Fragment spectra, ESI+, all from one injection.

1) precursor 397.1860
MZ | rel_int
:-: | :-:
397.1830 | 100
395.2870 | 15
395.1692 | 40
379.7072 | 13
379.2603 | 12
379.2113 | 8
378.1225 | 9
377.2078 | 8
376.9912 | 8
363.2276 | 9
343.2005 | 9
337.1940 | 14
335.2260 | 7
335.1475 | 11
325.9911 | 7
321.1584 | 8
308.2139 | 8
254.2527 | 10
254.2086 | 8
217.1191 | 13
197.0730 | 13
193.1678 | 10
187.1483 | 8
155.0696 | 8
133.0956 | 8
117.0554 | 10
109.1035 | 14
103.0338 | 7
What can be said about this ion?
Ion formula probably C18H30NaO8+. This ion alone may not settle the call. Eluted at 285 s.

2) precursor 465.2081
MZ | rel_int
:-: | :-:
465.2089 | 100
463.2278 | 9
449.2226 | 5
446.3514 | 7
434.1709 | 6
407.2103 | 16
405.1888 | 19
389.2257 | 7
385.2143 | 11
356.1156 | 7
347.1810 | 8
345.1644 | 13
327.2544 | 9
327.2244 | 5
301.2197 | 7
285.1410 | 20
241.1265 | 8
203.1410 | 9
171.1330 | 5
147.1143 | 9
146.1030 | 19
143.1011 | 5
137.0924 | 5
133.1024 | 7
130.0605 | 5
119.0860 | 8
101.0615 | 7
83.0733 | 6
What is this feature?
Ion formula probably C22H34NaO9+. This scan alone may not settle the call. Eluted at 288 s.

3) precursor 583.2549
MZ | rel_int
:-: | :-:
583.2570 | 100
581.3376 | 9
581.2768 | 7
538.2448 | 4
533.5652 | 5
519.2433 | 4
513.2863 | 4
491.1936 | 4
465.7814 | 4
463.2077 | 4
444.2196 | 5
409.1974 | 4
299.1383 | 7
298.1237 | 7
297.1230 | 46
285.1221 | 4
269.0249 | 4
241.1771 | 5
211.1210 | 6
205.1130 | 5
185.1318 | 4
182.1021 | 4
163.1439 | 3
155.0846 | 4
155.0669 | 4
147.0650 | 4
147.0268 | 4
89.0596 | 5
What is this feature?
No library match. Formula: undetermined. By mass alone: 155.0846 C12H11+, 89.0596 C4H9O2+. Eluted at 288 s.

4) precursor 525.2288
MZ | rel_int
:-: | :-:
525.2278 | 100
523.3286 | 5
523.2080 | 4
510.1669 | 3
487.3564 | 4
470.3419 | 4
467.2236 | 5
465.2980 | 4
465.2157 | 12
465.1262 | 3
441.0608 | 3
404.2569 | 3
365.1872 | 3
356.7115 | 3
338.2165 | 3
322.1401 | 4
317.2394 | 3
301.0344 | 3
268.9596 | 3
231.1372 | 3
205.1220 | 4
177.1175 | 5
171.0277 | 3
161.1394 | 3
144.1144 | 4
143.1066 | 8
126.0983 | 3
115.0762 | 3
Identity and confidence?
Ion formula probably C24H38NaO11+. This scan alone may not settle the call. Eluted at 289 s.

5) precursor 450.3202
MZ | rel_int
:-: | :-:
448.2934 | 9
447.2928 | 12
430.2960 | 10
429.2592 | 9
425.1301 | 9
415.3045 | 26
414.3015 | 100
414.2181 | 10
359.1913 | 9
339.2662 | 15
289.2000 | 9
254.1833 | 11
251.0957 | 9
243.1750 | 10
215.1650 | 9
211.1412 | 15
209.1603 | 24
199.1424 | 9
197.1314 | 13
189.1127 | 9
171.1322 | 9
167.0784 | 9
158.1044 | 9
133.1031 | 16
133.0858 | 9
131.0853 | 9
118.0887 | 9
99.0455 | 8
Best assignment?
Ion formula C26H44NO5+; adduct and structure open. Eluted at 290 s.

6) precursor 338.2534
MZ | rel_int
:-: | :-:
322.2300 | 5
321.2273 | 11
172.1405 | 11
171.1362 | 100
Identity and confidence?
Tentatively 2-[2-[2-(2-hydroxyethoxy)ethoxy]ethoxy]ethyl octanoate, CCCCCCCC(=O)OCCOCCOCCOCCO (C16H32O6, [M+NH4]+). Class: Fatty Acyls. Eluted at 291 s.
Candidates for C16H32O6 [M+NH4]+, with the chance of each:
2-[2-[2-(2-hydroxyethoxy)ethoxy]ethoxy]ethyl octanoate, CCCCCCCC(=O)OCCOCCOCCOCCO (0.70)
CCCCC(CC)C(=O)OCCOCCOCCOCCO (0.04)
not listed (0.26)
Fragment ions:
171.1362 = C10H19O2+
321.2273 = C16H33O6+ loss of NH3

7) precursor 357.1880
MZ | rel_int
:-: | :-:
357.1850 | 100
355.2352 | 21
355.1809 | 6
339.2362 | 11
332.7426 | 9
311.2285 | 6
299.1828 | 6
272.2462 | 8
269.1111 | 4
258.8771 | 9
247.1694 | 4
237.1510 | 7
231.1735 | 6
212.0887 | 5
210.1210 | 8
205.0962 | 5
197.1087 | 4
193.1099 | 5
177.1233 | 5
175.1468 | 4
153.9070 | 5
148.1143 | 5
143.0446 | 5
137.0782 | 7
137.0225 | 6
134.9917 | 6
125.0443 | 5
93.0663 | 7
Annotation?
Ion formula probably C18H29O7+. This ion alone may not settle the call. Eluted at 292 s.

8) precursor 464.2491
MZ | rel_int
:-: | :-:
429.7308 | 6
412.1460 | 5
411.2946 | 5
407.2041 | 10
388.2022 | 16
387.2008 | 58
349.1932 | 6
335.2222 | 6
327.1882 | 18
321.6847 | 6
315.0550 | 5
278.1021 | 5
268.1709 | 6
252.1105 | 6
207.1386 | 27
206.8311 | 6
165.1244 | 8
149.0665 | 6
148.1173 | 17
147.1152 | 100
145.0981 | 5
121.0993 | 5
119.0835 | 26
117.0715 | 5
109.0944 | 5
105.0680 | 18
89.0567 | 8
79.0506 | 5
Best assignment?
Ion C21H38NO10+, likely [M+NH4]+ of C21H34O10; structure open. This scan alone may not settle the call. Eluted at 292 s.
Fragment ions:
105.0680 = C8H9+
119.0835 = C9H11+
121.0993 = C9H13+
147.1152 = C11H15+
335.2222 = C20H31O4+
387.2008 = C19H31O8+ loss of C2H7NO2

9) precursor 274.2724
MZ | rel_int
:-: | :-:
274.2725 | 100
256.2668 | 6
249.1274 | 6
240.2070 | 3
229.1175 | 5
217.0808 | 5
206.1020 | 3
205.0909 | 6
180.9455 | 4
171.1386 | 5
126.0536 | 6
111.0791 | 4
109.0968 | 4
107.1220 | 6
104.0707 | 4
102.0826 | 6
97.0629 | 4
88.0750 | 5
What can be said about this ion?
Ion formula probably C16H36NO2+. This scan alone may not settle the call. Eluted at 292 s.

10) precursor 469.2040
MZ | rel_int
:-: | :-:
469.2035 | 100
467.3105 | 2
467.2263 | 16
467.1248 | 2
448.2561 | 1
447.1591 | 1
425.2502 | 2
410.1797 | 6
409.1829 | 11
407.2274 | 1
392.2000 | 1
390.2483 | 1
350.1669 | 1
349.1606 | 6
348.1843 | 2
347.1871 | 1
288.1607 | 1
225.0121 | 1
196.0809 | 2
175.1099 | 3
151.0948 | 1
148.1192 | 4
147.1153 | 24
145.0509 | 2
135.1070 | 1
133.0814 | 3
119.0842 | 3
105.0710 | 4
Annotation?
Ion formula probably C21H34NaO10+. This scan alone may not settle the call. Eluted at 293 s.
Fragment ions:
119.0842 = C9H11+
147.1153 = C11H15+
151.0948 = C6H15O4+
175.1099 = C12H15O+
469.2035 = C21H34NaO10+ (precursor)

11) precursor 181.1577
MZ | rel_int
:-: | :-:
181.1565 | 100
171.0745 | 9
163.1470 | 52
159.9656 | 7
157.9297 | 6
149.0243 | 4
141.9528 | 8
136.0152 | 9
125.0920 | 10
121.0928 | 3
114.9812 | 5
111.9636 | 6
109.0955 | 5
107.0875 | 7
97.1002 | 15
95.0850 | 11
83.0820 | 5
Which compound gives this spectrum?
Ion C12H21O+, likely [M+H]+ of C12H20O; structure open. Eluted at 294 s.
Candidates, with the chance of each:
12-Hydroxy lauric acid, O=C(O)CCCCCCCCCCCO as [M+H-2H2O]+ (0.13)
5-methyl-7-oxaspiro[5.6]dodec-9-ene, CC1CCCCC12CCC=CCO2 as [M+H]+ (0.06)
4a,8a-dimethyl-3,4,5,6,7,8-hexahydro-2H-naphthalen-1-one, CC12CCCCC1(C)C(=O)CCC2 as [M+H]+ (0.05)
not listed (0.76)
Fragment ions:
95.0850 = C7H11+ loss of C5H10O
97.1002 = C7H13+ loss of C5H8O
163.1470 = C12H19+ loss of H2O
181.1565 = C12H21O+ (precursor)

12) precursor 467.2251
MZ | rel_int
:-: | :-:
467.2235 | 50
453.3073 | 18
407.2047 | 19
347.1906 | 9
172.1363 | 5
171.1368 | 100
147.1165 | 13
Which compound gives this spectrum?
Ion formula probably C22H36NaO9+. This scan alone may not settle the call. Eluted at 295 s.
Fragment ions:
147.1165 = C11H15+
171.1368 = C10H19O2+
467.2235 = C22H36NaO9+ (precursor)

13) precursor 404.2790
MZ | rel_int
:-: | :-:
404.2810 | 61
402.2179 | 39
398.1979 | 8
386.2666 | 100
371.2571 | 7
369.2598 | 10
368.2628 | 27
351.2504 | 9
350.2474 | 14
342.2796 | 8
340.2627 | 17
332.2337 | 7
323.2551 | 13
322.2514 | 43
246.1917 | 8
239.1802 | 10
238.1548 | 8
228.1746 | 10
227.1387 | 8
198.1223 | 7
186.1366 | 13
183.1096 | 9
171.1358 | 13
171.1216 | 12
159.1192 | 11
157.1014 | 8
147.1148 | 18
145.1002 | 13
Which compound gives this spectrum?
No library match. Formula: undetermined. Precursor loses H2O to 386.2666, 3 H2O to 350.2474, CH2O2 + H2O to 340.2627. By mass alone: 145.1002 C11H13+. Eluted at 295 s.

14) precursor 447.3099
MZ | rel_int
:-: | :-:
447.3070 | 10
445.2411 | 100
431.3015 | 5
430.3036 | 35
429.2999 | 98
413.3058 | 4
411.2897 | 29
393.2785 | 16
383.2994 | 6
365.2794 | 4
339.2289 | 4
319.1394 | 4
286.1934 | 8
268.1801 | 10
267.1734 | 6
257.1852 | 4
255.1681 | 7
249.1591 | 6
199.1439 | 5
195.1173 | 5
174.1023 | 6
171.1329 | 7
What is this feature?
Ion formula C27H43O5+; adduct and structure open. Eluted at 297 s.
Fragment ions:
365.2794 = C26H37O+ loss of CH6O4
393.2785 = C27H37O2+ loss of 3 H2O
411.2897 = C27H39O3+ loss of 2 H2O
429.2999 = C27H41O4+ loss of H2O
447.3070 = C27H43O5+ (precursor)

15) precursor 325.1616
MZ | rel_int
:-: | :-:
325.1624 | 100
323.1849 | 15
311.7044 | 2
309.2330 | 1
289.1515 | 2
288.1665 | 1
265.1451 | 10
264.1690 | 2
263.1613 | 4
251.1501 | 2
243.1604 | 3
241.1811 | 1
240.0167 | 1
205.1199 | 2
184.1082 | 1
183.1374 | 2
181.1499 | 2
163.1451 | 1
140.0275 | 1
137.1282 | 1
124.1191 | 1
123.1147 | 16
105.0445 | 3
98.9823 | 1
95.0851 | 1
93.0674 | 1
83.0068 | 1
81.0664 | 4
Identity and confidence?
Ion formula probably C15H26NaO6+. This scan alone may not settle the call. Eluted at 301 s.

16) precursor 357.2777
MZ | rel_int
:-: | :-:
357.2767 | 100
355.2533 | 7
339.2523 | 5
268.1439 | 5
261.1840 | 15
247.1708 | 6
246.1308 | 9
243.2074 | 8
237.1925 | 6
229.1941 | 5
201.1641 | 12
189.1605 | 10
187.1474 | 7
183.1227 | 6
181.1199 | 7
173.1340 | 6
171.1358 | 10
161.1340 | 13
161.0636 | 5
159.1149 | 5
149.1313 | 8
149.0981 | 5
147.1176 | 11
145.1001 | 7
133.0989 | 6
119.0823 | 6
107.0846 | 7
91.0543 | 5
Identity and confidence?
Ion formula C24H37O2+; adduct and structure open. Eluted at 301 s.

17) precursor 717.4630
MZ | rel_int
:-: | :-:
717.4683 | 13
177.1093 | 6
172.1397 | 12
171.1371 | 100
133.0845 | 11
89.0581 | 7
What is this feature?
[M+H]+ of C34H68O15, probably CCCCCCCC(=O)OCCOCCOCCOCCOCCOCCOCCOCCOCCOCCOCCOCCOCCO. Class: Fatty Acyls. Eluted at 302 s.
Candidates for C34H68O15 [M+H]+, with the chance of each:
CCCCCCCC(=O)OCCOCCOCCOCCOCCOCCOCCOCCOCCOCCOCCOCCOCCO (0.74)
not listed (0.26)
Fragment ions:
89.0581 = C4H9O2+ (*CCOCCO)
133.0845 = C6H13O3+ (*CCOCCOCCO)
171.1371 = C10H19O2+ (*CCOC(=O)CCCCCCC)

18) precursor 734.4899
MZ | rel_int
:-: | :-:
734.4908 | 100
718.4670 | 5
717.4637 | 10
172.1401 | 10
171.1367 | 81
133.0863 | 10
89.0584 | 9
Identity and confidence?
[M+NH4]+ of C34H68O15, probably CCCCCCCC(=O)OCCOCCOCCOCCOCCOCCOCCOCCOCCOCCOCCOCCOCCO. Class: Fatty Acyls. Eluted at 302 s.
Candidates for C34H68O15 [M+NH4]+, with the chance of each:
CCCCCCCC(=O)OCCOCCOCCOCCOCCOCCOCCOCCOCCOCCOCCOCCOCCO (0.73)
CCCCC(CC)C(=O)OCCOCCOCCOCCOCCOCCOCCOCCOCCOCCOCCOCCOCCO (0.04)
not listed (0.23)
Fragment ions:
89.0584 = C4H9O2+ (*CCOCCO)
133.0863 = C6H13O3+ (*CCOCCOCCO)
171.1367 = C10H19O2+ (*CCOC(=O)CCCCCCC)
717.4637 = C34H69O15+ loss of NH3
734.4908 = C34H72NO15+ (precursor)

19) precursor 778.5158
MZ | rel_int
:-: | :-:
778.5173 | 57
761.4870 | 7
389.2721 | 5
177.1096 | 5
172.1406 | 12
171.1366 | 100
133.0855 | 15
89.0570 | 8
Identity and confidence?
Tentatively CCCCCCCC(=O)OCCOCCOCCOCCOCCOCCOCCOCCOCCOCCOCCOCCOCCOCCO (C36H72O16, [M+NH4]+). Class: Fatty Acyls. Eluted at 303 s.
Candidates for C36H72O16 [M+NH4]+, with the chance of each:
CCCCCCCC(=O)OCCOCCOCCOCCOCCOCCOCCOCCOCCOCCOCCOCCOCCOCCO (0.70)
CCCCC(CC)C(=O)OCCOCCOCCOCCOCCOCCOCCOCCOCCOCCOCCOCCOCCOCCO (0.04)
not listed (0.26)
Fragment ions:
133.0855 = C6H13O3+
171.1366 = C10H19O2+
177.1096 = C8H17O4+
761.4870 = C36H73O16+ loss of NH3
778.5173 = C36H76NO16+ (precursor)

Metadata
Organism or sample type: Homo sapiens
MS platform: maXis impact HD
Preparation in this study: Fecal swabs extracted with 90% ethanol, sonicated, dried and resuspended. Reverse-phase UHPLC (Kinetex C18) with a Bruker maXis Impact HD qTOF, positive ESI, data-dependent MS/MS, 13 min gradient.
Material: stool (fecal swab)
Method: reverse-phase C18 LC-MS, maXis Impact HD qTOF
Extract: 90% ethanol-water
Dataset: American Gut Phase 1 - Metabolomics
